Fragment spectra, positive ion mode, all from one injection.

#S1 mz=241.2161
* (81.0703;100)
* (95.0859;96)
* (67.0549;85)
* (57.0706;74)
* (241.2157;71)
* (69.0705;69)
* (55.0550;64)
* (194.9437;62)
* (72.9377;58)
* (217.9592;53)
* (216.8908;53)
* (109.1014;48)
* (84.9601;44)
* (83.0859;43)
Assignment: A weak lead: FA 15:1, C15H28O2, [M+H]+. Estimated probability 0.58. Elutes at 424 s.
Assigned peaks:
  55.0550: C4H7+ (C11H22O2 lost)
  57.0706: C4H9+ (C11H20O2 lost)
  67.0549: C5H7+ (C10H22O2 lost)
  69.0705: C5H9+ (C10H20O2 lost)
  81.0703: C6H9+ (C9H20O2 lost)
  83.0859: C6H11+ (C9H18O2 lost)
  95.0859: C7H11+ (C8H18O2 lost)
  109.1014: C8H13+ (C7H16O2 lost)
  241.2157: C15H29O2+ (precursor)

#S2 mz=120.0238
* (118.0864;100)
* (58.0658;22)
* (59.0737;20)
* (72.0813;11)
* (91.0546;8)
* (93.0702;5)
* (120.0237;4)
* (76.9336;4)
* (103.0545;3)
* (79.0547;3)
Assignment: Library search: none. Formula: undetermined. Elutes at 421 s.

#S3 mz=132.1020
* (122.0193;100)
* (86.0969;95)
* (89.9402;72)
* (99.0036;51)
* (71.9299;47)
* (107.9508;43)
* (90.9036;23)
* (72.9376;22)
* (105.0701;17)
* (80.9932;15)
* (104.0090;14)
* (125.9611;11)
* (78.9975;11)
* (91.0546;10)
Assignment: Ion C6H14NO2+, likely [M+H]+ of C6H13NO2; structure open. Some main peaks are unassigned, so the spectrum may be mixed. Elutes at 423 s.

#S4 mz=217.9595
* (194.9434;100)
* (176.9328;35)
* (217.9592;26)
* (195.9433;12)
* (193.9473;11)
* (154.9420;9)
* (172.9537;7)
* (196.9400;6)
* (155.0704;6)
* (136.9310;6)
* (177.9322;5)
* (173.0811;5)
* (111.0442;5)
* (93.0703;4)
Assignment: Reads as inorganic or metal-containing ion. Estimated probability 0.80. Elutes at 428 s.

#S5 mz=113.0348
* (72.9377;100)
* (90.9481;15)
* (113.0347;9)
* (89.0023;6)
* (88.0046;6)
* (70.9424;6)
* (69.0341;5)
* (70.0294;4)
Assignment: Tentative composition C4H5N2O2+. The call may need more than this one scan. Some main peaks are unassigned, so the spectrum may be mixed. Elutes at 421 s.

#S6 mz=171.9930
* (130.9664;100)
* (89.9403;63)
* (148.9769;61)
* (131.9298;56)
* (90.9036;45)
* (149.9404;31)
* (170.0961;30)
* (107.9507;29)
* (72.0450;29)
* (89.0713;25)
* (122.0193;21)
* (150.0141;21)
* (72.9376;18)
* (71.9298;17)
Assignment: Reads as inorganic or metal-containing ion. Estimated probability 0.80. Elutes at 425 s.

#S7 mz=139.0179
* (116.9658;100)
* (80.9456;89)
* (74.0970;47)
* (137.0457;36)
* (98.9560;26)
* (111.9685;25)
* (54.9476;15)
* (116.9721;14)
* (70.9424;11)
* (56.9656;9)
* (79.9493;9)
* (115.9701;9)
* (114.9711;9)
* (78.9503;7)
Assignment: Reads as inorganic or metal-containing ion. Estimated probability 0.80. Elutes at 422 s.

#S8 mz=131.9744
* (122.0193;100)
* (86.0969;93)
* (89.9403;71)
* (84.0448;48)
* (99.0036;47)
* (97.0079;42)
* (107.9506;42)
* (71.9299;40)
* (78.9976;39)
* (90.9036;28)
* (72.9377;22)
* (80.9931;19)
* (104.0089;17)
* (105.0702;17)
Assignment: Reads as inorganic or metal-containing ion. A better scan would help confirm this. Estimated probability 0.78. Elutes at 428 s.

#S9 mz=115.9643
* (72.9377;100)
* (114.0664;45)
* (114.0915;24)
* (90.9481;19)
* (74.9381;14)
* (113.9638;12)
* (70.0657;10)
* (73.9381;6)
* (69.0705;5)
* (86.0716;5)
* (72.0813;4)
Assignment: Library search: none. Formula: undetermined. Elutes at 427 s.

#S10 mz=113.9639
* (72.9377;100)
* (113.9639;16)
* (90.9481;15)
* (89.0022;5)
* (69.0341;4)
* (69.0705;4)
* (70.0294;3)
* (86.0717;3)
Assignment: Reads as inorganic or metal-containing ion. Estimated probability 0.80. Elutes at 427 s.

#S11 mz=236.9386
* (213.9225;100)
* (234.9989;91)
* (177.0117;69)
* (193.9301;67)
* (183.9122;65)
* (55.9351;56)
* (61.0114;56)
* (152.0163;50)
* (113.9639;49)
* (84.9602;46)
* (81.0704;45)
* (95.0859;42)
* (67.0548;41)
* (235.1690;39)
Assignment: Reads as inorganic or metal-containing ion. A better scan would help confirm this. Estimated probability 0.78. Elutes at 426 s.

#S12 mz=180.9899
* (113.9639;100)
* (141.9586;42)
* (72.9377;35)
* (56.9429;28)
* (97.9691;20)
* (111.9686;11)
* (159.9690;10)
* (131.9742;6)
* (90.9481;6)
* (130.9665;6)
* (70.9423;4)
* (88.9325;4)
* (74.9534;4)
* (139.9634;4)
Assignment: Reads as inorganic or metal-containing ion. Estimated probability 0.80. Elutes at 427 s.

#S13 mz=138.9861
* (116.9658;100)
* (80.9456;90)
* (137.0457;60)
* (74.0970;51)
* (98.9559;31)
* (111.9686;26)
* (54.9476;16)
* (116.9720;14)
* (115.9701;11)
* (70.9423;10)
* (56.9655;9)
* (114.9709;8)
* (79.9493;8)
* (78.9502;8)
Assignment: Reads as inorganic or metal-containing ion. Estimated probability 0.80. Elutes at 424 s.

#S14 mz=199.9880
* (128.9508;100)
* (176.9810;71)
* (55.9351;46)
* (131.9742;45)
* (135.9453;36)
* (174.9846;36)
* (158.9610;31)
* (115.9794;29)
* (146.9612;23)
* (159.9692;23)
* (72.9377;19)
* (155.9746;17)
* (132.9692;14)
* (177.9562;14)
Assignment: Reads as inorganic or metal-containing ion. Estimated probability 0.80. Elutes at 425 s.

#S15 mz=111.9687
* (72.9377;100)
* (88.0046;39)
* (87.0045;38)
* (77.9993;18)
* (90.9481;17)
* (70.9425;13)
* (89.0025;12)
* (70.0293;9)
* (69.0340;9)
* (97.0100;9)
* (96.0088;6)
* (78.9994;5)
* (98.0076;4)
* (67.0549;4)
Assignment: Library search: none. Formula: undetermined. Elutes at 427 s.

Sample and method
Organism or sample type: Mus musculus
MS platform: Q Exactive
Run details: treatment: vehicle; material: heart slices; extract: methanol-water (1:1); method: C8 column, positive mode, Q Exactive; latitude and longitude as deposited: 35.19 N, 97.44 W
Title: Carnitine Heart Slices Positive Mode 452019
